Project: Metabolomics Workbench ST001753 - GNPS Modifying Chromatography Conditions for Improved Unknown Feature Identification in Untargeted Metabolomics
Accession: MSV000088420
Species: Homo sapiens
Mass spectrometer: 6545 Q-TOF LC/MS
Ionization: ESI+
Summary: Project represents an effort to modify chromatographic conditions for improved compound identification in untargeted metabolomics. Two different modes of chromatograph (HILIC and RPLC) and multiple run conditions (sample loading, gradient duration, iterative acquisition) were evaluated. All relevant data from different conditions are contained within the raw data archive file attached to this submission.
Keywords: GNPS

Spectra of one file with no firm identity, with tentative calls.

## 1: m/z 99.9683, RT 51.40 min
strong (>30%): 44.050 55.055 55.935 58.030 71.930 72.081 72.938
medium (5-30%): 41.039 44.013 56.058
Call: No annotation.

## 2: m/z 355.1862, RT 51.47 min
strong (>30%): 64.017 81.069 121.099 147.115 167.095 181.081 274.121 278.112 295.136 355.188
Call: Low-mass fragments fit 81.069 C6H9+.

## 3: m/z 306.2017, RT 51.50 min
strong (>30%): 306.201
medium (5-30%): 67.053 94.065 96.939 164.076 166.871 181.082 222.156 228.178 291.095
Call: Low-mass fragments fit 94.065 C6H8N+.

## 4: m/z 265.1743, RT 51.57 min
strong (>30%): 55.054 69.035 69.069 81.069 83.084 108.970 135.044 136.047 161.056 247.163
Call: Mass differences fit H2O to 247.163. Low-mass fragments fit 69.069 C5H9+, 55.054 C4H7+.

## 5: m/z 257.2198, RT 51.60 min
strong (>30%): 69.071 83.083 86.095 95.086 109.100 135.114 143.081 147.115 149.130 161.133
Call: Low-mass fragments fit 86.095 C5H12N+.

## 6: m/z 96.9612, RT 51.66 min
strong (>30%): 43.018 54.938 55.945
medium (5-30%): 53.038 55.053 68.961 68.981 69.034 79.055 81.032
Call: Reads as inorganic or metal-containing ion. Confidence 0.80.

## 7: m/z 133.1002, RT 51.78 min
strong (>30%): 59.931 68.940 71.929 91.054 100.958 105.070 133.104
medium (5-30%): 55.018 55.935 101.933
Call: Composition C10H13+; not identified further. Much of the strong signal is not assigned to this ion.

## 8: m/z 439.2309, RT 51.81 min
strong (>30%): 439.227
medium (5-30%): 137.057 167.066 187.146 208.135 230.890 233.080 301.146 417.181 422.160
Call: No annotation.

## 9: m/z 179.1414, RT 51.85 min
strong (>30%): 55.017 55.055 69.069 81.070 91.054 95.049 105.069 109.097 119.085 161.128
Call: Low-mass fragments fit 105.069 C8H9+, 91.054 C7H7+, 81.070 C6H9+, 69.069 C5H9+, 55.055 C4H7+, 55.017 C3H3O+.

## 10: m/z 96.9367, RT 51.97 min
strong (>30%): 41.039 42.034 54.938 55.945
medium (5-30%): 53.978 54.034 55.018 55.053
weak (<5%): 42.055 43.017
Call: Unknown.

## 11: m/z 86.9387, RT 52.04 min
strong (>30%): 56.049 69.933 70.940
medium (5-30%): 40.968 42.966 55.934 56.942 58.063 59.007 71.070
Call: Unassigned.

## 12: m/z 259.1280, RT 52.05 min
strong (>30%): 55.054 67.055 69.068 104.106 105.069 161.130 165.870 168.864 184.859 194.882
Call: Low-mass fragments fit 104.106 C5H14NO+, 67.055 C5H7+, 55.054 C4H7+.

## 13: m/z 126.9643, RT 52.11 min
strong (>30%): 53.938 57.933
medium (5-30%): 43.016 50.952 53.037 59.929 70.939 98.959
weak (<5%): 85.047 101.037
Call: Reads as inorganic or metal-containing ion. Confidence 0.80.

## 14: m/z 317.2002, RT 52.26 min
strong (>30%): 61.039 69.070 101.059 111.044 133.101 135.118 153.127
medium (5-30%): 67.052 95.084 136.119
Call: Low-mass fragments fit 135.118 C10H15+, 133.101 C10H13+, 69.070 C5H9+.

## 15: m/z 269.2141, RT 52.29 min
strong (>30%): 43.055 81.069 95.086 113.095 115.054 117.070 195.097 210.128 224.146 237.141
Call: Low-mass fragments fit 43.055 C3H7+.

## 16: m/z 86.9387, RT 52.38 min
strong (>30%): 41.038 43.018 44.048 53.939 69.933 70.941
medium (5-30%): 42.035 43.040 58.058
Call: Not annotated.

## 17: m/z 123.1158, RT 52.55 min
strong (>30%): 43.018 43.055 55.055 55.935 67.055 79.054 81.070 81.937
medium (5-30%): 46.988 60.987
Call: Low-mass fragments fit 81.070 C6H9+, 79.054 C6H7+, 67.055 C5H7+, 55.055 C4H7+, 43.055 C3H7+.

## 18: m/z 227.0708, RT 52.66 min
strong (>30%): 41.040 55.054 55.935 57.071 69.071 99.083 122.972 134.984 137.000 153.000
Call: Low-mass fragments fit 69.071 C5H9+, 57.071 C4H9+, 55.054 C4H7+.

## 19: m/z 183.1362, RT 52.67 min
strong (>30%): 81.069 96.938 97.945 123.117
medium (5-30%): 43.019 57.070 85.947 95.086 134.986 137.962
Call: Low-mass fragments fit 123.117 C9H15+, 95.086 C7H11+, 81.069 C6H9+, 57.070 C4H9+.

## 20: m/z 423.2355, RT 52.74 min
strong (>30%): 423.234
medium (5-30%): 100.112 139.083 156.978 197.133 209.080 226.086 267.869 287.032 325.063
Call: Low-mass fragments fit 100.112 C6H14N+.

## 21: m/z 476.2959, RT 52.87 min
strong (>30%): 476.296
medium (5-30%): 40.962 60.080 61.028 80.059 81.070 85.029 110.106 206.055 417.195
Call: Low-mass fragments fit 85.029 C4H5O2+, 81.070 C6H9+, 61.028 C2H5O2+, 60.080 C3H10N+.

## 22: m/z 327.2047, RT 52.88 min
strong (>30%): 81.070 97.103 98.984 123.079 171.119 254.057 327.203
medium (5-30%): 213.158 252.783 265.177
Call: Low-mass fragments fit 81.070 C6H9+.

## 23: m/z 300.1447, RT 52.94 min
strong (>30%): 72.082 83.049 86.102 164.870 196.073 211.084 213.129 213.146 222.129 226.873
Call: Unknown.

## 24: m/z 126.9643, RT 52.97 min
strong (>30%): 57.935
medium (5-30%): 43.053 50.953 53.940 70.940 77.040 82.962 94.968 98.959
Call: Reads as inorganic or metal-containing ion. Confidence 0.80.

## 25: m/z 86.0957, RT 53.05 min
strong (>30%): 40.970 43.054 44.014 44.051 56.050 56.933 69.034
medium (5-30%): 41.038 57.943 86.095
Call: Tentative composition C5H12N+. This spectrum alone may not be enough to confirm it.

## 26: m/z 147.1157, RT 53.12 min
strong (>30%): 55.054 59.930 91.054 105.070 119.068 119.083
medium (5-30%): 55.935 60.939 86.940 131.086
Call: Tentative composition C11H15+. This spectrum alone may not be enough to confirm it. Much of the strong signal is not assigned to this ion.

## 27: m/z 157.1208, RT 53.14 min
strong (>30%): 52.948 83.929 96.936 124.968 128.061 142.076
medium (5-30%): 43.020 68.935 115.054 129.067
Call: No confident match or formula.

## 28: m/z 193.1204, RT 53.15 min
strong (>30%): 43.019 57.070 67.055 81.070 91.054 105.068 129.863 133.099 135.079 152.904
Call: Tentative composition C10H18NaO2+. Confidence 0.66.
Peak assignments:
  43.019: C2H3O+ (C8H15NaO lost)
  57.070: C4H9+ (C6H9NaO2 lost)
  67.055: C5H7+ (C5H11NaO2 lost)
  81.070: C6H9+ (C4H9NaO2 lost)
  91.054: C7H7+ (C3H11NaO2 lost)
  135.079: C7H12NaO+ (C3H6O lost)

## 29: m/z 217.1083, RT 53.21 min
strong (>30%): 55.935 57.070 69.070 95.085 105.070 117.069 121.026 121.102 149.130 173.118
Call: Mass differences fit CO2 to 173.118. Low-mass fragments fit 95.085 C7H11+, 69.070 C5H9+, 57.070 C4H9+.

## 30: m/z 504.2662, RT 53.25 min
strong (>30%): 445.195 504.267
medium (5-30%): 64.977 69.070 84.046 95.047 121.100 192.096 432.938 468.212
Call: Low-mass fragments fit 69.070 C5H9+.

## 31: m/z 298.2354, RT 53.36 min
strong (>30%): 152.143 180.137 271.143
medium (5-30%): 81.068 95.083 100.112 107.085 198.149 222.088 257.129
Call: Low-mass fragments fit 152.143 C10H18N+, 107.085 C8H11+, 100.112 C6H14N+.

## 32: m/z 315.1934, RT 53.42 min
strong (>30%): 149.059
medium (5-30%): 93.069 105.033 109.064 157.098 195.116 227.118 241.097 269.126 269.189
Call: Mass differences fit CH2O2 to 269.189.

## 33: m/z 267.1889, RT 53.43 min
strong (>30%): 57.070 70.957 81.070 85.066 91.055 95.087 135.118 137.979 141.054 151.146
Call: Low-mass fragments fit 95.087 C7H11+, 91.055 C7H7+, 81.070 C6H9+, 57.070 C4H9+.

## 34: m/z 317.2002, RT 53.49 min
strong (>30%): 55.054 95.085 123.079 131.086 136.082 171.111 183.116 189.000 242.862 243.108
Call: Low-mass fragments fit 131.086 C10H11+, 95.085 C7H11+, 55.054 C4H7+.
